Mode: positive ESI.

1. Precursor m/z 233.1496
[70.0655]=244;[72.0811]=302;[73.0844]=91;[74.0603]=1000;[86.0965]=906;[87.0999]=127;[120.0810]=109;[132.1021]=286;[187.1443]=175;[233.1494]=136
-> Mass differences fit CH2O2 to 187.1443. Likely formula C10H20N2O4 ([M+H]+, ion C10H21N2O4+). Likely class: Carboxylic acids and derivatives. Estimated probability 0.99. Retention time: 86 s.
Candidates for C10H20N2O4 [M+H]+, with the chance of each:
  Threonylleucine, CC(C)CC(NC(=O)C(N)C(C)O)C(=O)O, p=7%
  Thr-Ile, CCC(C)C(NC(=O)C(N)C(C)O)C(=O)O, p=6%
  something else, p=87%

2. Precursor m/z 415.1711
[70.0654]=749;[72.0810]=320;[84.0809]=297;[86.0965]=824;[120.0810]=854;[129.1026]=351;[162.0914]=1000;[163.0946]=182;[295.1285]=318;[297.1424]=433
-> Ion formula probably C18H27N2O9+. The call may need more than this one scan. Estimated probability 0.57. Retention time: 87 s.

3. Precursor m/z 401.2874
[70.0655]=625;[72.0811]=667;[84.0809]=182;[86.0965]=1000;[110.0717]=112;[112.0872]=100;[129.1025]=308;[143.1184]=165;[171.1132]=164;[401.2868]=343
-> [M+H]+ of C18H36N6O4; a weak lead is Arg-Ile-Leu, CCC(C)C(NC(=O)C(N)CCCN=C(N)N)C(=O)NC(CC(C)C)C(=O)O or something close to it. Estimated probability 0.51. Retention time: 87 s.

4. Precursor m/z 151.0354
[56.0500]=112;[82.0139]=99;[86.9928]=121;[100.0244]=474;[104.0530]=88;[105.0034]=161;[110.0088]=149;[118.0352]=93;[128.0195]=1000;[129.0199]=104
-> Likely magnesium adduct ion: MgC5H7N2O2+. Estimated probability 0.79. Retention time: 88 s.

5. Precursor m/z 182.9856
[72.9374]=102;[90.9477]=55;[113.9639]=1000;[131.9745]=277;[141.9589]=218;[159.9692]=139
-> Likely inorganic or metal-containing ion. Estimated probability 0.80. Retention time: 91 s.

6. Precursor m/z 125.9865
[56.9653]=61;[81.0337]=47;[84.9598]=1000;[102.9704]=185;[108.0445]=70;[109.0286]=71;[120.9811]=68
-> Likely calcium adduct ion: CaC3H4NO2+. Estimated probability 0.65. Retention time: 92 s.

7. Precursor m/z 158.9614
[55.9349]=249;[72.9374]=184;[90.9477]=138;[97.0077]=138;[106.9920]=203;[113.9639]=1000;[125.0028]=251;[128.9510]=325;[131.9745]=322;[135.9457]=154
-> Likely inorganic or metal-containing ion. Estimated probability 0.80. Retention time: 93 s.

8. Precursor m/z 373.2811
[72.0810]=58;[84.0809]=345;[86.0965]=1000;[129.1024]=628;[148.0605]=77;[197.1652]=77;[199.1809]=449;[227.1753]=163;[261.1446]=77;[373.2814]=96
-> Likely formula C18H36N4O4 ([M+H]+, ion C18H37N4O4+). Likely class: Polypeptides. Estimated probability 0.99. Retention time: 95 s.
Candidates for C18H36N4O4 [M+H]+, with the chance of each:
  Lys-Leu-Leu, CC(C)CC(NC(=O)C(CC(C)C)NC(=O)C(N)CCCCN)C(=O)O, p=8%
  Lys-Leu-Ile, CCC(C)C(NC(=O)C(CC(C)C)NC(=O)C(N)CCCCN)C(=O)O, p=4%
  Lys-Ile-Leu, CCC(C)C(NC(=O)C(N)CCCCN)C(=O)NC(CC(C)C)C(=O)O, p=4%
  Lys-Ile-Ile, CCC(C)C(NC(=O)C(NC(=O)C(N)CCCCN)C(C)CC)C(=O)O, p=4%
  something else, p=80%

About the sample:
Source: Enterococcus faecalis
MS platform: Q Exactive
Preparation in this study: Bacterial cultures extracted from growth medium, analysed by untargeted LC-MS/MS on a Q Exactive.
Strain: G000007785 | Enterococcus faecalis SF19
Material: bacterial culture
Treatment: bile acids added
Time: 0 h
Data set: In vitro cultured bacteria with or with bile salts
